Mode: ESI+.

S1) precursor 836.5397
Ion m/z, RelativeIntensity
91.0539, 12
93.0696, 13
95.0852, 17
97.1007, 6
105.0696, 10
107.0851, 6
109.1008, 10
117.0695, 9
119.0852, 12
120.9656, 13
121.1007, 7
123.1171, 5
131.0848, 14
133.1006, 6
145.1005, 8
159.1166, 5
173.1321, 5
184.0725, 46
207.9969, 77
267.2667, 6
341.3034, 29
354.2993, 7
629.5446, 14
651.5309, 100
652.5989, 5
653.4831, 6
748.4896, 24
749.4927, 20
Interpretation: Tentatively the lipid PS 40:6 (C46H78NO10P, [M+H]+). tR 26.9 min.
Peaks:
748.4896: C42H71NO8P+ loss of C4H8O2
652.5989: C44H78NO2+ loss of C2HO8P
354.2993: C21H40NO3+
341.3034: C21H41O3+
267.2667: C18H35O+
184.0725: C5H15NO4P+
173.1321: C13H17+
159.1166: C12H15+
145.1005: C11H13+
133.1006: C10H13+
131.0848: C10H11+
123.1171: C9H15+
121.1007: C9H13+
119.0852: C9H11+
117.0695: C9H9+
109.1008: C8H13+
107.0851: C8H11+
105.0696: C8H9+
97.1007: C7H13+
95.0852: C7H11+
93.0696: C7H9+
91.0539: C7H7+

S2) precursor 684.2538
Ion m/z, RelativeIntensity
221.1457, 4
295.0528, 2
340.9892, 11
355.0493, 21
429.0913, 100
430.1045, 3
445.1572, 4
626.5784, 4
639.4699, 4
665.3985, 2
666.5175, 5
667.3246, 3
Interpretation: Likely siloxane background ion. This scan alone may not settle the call. tR 27.1 min.

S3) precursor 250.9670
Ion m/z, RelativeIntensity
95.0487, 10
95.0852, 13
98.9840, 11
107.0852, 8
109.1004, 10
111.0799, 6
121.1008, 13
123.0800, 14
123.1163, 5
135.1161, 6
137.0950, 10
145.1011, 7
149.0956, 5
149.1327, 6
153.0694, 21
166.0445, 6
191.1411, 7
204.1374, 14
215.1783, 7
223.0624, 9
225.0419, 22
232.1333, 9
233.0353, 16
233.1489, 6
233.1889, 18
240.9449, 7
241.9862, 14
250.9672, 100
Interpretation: No confident formula. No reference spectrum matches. tR 27.1 min.

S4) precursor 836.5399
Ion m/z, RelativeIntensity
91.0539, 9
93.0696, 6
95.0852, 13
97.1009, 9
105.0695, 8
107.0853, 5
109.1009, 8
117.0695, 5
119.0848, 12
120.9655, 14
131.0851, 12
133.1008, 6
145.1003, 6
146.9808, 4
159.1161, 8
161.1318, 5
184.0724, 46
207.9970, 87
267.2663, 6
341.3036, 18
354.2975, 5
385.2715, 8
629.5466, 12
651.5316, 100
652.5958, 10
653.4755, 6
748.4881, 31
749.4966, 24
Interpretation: Tentatively the lipid PS 40:6 (C46H78NO10P, [M+H]+). tR 28.0 min.
Peaks:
748.4881: C42H71NO8P+ loss of C4H8O2
629.5466: C41H73O4+
341.3036: C21H41O3+
267.2663: C18H35O+
184.0724: C5H15NO4P+
161.1318: C12H17+
159.1161: C12H15+
145.1003: C11H13+
133.1008: C10H13+
131.0851: C10H11+
119.0848: C9H11+
117.0695: C9H9+
109.1009: C8H13+
107.0853: C8H11+
105.0695: C8H9+
97.1009: C7H13+
95.0852: C7H11+
93.0696: C7H9+
91.0539: C7H7+

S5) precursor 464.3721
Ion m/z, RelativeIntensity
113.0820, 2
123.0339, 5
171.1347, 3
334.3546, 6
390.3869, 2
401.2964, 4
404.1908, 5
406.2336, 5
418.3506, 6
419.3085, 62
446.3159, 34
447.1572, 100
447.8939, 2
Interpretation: Tentative composition C28H50NO4+. This scan alone may not settle the call. Much of the strong signal is not assigned to this ion. tR 28.8 min.

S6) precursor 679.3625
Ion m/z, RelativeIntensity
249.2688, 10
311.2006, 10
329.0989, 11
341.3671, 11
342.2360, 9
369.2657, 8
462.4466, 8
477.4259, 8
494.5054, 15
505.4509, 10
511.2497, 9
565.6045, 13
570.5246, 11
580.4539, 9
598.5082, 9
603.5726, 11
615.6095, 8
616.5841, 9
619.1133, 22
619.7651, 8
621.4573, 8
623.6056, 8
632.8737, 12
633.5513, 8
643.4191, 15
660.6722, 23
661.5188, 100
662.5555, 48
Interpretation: Tentative composition C34H56NaO12+. Much of the strong signal is not assigned to this ion. tR 31.3 min.

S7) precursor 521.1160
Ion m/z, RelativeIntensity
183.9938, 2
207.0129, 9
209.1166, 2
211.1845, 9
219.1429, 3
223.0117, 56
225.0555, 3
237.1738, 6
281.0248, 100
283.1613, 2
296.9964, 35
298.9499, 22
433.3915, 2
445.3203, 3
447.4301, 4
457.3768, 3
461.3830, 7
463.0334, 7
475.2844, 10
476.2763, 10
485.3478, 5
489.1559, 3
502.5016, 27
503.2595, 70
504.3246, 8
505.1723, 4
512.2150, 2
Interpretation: Tentative composition C26H26BrN4O3+. tR 31.5 min.

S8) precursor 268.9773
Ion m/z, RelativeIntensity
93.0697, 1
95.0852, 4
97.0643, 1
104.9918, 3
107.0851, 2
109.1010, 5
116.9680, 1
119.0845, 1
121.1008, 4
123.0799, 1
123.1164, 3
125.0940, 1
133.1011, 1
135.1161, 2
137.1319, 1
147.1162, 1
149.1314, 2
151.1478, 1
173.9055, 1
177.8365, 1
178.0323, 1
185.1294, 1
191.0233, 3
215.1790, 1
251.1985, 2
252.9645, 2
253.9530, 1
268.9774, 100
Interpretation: No confident formula. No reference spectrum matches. tR 32.3 min.

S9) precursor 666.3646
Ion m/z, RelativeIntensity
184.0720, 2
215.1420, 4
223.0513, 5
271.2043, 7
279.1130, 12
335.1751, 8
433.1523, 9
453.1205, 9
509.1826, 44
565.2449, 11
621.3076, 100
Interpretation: Losses from the precursor: C2H7N to 621.3076. Formula candidates: C29H57NNaO14+, score 0.17. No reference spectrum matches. tR 32.8 min.

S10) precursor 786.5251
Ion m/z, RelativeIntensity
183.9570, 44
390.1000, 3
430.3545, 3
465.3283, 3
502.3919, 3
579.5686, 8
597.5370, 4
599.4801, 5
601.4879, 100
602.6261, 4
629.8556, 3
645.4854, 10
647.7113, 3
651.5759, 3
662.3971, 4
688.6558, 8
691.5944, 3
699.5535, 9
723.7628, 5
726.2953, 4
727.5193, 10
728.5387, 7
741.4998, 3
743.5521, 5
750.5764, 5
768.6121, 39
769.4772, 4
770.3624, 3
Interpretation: Tentative composition C42H77NO10P+. tR 33.8 min.
Peaks:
645.4854: C36H70O7P+ loss of C6H7NO3
579.5686: C38H75O3+

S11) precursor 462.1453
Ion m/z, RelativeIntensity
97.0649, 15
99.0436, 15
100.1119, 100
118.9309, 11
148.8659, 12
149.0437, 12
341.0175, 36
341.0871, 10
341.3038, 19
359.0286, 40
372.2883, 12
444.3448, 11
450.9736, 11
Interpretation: Likely siloxane background ion. tR 34.0 min.

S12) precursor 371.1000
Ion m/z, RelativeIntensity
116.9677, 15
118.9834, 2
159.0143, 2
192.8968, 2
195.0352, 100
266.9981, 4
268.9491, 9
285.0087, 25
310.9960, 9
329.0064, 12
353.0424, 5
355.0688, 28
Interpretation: Likely siloxane background ion. This scan alone may not settle the call. tR 34.4 min.

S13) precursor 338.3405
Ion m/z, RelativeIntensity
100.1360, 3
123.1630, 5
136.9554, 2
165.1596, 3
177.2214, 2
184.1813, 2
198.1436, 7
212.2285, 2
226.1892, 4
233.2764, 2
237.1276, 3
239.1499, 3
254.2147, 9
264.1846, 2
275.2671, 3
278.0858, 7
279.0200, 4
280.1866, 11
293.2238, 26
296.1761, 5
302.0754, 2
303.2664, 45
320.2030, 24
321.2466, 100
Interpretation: Tentative composition C22H44NO+. This scan alone may not settle the call. Much of the strong signal is not assigned to this ion. tR 34.5 min.

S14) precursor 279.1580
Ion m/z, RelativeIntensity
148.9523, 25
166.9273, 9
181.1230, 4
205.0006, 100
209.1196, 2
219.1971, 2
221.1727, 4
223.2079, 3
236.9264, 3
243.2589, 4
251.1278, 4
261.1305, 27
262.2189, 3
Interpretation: Composition C16H23O4+; not identified further. This scan alone may not settle the call. Much of the strong signal is not assigned to this ion. tR 34.8 min.

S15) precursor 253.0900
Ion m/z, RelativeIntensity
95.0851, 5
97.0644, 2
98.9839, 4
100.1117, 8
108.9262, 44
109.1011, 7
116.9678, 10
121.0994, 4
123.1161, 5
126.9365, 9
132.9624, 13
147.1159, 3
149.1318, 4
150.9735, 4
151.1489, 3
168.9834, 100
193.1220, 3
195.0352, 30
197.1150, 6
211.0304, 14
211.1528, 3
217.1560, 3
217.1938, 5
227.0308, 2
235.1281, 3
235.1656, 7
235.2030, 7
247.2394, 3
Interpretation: By mass alone: 123.1161 C9H15+, 109.1011 C8H13+, 95.0851 C7H11+. No confident formula. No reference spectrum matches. tR 36.0 min.

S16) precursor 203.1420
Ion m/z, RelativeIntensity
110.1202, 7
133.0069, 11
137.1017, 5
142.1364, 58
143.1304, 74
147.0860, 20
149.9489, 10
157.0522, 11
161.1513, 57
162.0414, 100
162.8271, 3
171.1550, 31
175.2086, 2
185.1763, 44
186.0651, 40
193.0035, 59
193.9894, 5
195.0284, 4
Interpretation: Composition C14H19O+; not identified further. This scan alone may not settle the call. Much of the strong signal is not assigned to this ion. tR 37.0 min.

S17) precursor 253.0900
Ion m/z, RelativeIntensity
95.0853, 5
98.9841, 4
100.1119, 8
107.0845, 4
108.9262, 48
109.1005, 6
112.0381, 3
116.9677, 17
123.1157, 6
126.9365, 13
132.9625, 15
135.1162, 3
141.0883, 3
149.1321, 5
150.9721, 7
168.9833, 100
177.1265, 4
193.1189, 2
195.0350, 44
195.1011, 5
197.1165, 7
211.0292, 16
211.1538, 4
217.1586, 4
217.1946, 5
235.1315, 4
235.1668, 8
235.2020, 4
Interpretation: By mass alone: 109.1005 C8H13+, 95.0853 C7H11+. No confident formula. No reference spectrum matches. tR 37.1 min.

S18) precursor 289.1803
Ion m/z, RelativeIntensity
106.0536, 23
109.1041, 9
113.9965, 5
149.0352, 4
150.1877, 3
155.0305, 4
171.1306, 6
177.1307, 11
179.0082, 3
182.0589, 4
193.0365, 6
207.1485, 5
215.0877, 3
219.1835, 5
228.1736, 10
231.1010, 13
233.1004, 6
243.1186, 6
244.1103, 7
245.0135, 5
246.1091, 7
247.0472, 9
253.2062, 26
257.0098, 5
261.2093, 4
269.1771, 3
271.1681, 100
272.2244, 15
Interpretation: No confident formula. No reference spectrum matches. tR 37.9 min.

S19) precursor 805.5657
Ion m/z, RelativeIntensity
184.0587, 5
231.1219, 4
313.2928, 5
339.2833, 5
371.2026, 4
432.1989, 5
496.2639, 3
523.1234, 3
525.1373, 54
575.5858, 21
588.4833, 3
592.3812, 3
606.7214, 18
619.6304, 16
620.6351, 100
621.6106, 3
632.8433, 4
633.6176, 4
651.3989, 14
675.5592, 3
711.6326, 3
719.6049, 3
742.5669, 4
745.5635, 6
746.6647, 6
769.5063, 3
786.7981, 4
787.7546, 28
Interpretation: Tentative composition C42H82N2O10P+. tR 38.5 min.

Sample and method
Source: Mus musculus
Mass spectrometer: LTQ Orbitrap Velos
Study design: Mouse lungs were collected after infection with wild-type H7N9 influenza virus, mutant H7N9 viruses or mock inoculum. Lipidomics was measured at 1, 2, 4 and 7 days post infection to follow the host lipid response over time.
Material: lung
Method: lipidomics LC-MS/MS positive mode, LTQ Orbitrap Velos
Time: 4 days
Treatment: mock infection (PBS)
Title: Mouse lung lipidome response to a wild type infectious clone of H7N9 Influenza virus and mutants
Tags: omics, lipidomics, H7N9
